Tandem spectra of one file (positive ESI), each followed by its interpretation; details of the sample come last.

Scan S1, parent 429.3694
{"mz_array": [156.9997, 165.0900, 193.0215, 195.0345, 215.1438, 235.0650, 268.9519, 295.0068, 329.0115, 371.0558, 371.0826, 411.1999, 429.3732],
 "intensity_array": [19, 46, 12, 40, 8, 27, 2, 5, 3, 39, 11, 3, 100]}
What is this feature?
Ion formula C29H49O2+; adduct and structure open. This scan alone may not settle the call. tR 514 s.

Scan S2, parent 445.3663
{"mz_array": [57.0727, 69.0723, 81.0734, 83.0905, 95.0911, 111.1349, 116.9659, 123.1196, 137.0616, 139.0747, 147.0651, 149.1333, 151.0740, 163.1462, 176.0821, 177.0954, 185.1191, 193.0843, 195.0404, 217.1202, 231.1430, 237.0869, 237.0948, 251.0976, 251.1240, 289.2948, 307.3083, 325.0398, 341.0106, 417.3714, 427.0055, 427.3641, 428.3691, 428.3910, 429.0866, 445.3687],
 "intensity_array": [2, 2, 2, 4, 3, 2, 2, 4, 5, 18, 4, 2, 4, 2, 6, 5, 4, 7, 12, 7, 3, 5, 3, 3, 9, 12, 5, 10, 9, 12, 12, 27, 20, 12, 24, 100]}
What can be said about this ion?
Tentative composition C29H49O3+. tR 525 s.

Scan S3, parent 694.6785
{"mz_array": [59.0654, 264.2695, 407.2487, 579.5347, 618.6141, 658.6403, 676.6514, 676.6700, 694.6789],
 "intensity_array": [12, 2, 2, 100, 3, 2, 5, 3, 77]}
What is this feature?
Reads as inorganic or metal-containing ion. Confidence 0.80. tR 518 s.

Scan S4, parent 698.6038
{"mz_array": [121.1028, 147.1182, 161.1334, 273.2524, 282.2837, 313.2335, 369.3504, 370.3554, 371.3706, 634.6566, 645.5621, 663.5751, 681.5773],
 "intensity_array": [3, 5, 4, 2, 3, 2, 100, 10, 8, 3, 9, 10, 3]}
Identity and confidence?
Likely formula C45H76O4 ([M+NH4]+, ion C45H80NO4+). Class: Steroids and steroid derivatives. This scan alone may not settle the call. Confidence 0.86. tR 525 s.
Annotated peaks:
161.1334 = C12H17+
369.3504 = C27H45+
645.5621 = C45H73O2+ (2 H2O + NH3 lost)
663.5751 = C45H75O3+ (H2O + NH3 lost)

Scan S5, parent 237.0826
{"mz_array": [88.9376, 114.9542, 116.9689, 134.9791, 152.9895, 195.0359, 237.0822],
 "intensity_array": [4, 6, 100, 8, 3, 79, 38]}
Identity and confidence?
Reads as calcium adduct ion (CaC8H21O3S+). Confidence 0.93. tR 507 s.

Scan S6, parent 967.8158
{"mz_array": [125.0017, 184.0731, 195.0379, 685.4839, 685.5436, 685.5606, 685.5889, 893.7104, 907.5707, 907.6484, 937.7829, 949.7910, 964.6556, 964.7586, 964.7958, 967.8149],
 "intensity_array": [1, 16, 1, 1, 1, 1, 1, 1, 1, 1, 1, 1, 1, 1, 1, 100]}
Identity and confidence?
Likely formula C57H111N2O7P ([M+H]+, ion C57H112N2O7P+). Confidence 0.75. tR 547 s.
Annotated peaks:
184.0731 = C5H15NO4P+
685.5606 = C39H78N2O5P+
967.8149 = C57H112N2O7P+ precursor

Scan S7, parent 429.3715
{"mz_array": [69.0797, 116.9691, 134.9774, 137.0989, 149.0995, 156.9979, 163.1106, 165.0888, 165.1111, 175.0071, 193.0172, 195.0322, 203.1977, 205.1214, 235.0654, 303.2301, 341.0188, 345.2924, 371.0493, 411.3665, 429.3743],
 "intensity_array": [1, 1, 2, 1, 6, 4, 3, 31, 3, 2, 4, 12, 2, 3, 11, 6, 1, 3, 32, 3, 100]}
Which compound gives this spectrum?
Ion formula C29H49O2+; adduct and structure open. This scan alone may not settle the call. tR 535 s.

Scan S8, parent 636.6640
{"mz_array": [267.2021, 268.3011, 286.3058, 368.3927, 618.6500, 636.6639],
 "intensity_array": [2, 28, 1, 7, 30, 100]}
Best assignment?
Ion formula C42H86NO2+; adduct and structure open. This scan alone may not settle the call. tR 560 s.

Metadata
Source given for the study: Homo sapiens/Rattus norvegicus
Study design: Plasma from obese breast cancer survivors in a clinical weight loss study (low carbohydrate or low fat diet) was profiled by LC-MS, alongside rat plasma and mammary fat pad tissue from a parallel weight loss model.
Method: QTOF positive mode
Title: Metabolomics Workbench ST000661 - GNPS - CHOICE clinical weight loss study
Keywords: Metabolomics Workbench, ST000661, MS analysis
MassIVE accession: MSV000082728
